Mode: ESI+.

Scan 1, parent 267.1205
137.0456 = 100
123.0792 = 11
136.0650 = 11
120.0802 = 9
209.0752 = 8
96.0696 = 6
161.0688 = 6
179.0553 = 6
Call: Ion formula C12H20NaO5+; adduct and structure open. Another ion of the same compound would help confirm this. Retention time: 0.5 min.

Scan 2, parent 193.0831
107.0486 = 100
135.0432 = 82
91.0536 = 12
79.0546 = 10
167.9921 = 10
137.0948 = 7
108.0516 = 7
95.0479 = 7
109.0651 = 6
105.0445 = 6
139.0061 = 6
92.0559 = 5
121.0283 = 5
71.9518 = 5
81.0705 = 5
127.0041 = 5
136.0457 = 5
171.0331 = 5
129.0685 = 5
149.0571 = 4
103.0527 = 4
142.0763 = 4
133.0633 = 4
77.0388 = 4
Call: Low-mass fragments fit 109.0651 C7H9O+, 79.0546 C6H7+. No confident formula. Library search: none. Retention time: 6.4 min.

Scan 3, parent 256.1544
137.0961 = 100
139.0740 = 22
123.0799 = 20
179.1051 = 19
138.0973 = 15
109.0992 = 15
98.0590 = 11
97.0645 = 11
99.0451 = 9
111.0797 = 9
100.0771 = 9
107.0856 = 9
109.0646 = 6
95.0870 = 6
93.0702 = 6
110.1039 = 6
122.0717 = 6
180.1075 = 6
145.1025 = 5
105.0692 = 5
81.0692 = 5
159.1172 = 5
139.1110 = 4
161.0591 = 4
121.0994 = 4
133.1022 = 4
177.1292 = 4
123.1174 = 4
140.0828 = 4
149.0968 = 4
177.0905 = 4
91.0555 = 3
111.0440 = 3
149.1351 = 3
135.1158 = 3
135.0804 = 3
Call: Ion formula probably C13H22NO4+. Another ion of the same compound would help confirm this. (p = 0.88). Retention time: 10.9 min.
Peaks: 161.0591: C10H9O2+ | 159.1172: C12H15+ | 139.1110: C9H15O+ | 137.0961: C9H13O+ | 123.0799: C8H11O+ | 111.0797: C7H11O+ | 109.0646: C7H9O+ | 107.0856: C8H11+ | 105.0692: C8H9+ | 97.0645: C6H9O+ | 93.0702: C7H9+ | 81.0692: C6H9+

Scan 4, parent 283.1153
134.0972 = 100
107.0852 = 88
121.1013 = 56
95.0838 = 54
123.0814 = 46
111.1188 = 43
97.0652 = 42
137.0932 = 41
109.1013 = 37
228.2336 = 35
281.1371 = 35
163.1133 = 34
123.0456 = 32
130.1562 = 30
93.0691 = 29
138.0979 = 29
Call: Ion formula probably C12H20NaO6+. Retention time: 8.8 min.

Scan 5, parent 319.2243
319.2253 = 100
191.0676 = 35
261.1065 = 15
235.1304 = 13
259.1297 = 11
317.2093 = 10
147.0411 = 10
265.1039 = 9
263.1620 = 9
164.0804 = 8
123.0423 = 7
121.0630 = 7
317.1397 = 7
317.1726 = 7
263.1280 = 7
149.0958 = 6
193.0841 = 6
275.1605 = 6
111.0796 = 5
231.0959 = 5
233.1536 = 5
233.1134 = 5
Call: Losses from the precursor: C4H8 to 263.1620. No confident formula. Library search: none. Retention time: 12.5 min.

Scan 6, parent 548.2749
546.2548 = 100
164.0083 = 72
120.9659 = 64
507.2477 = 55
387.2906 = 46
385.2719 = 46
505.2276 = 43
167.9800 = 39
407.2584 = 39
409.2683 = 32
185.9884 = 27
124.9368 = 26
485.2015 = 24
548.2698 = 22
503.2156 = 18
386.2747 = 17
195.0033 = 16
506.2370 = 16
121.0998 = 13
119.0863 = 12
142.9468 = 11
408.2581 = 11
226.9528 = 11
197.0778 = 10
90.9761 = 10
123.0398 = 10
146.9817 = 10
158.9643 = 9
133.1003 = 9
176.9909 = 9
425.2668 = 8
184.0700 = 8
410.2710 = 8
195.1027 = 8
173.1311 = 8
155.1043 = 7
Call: Ion formula probably C27H44NNaO7P+. Retention time: 13.2 min.

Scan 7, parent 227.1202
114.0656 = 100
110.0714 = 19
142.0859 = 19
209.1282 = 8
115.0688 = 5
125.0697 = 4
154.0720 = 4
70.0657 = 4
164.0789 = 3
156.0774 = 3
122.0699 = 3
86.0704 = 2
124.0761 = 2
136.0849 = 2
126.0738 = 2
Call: Possibly a dimer of the ion at 114.0656. Low-mass fragments fit 114.0656 C4H8N3O+. No confident formula. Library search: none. Retention time: 0.3 min.

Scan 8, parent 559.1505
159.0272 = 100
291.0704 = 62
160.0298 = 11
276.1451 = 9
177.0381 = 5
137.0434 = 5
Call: Ion formula C20H24N8NaO10+; adduct and structure open. This scan alone may not settle the call. (p = 0.95). Retention time: 0.4 min.
Peaks: 276.1451: C13H18N5O2+ | 159.0272: C5H4N4NaO+

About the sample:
Source given for the study: food metagenome
Instrument: maXis
Preparation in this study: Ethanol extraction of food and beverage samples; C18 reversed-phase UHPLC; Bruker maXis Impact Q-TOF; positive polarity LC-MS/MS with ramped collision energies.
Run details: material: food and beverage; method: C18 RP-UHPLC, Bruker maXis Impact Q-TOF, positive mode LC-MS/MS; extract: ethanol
Data set: Global Foodomics dataset 3500
